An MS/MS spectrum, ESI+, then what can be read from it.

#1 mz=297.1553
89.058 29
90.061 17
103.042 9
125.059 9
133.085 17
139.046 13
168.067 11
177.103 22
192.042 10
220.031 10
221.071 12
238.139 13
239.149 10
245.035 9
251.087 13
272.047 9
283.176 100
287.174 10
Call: Tentative composition C12H25O8+. A better scan would help confirm this. Some main peaks are unassigned, so the spectrum may be mixed. Retention time: 1.7 min.
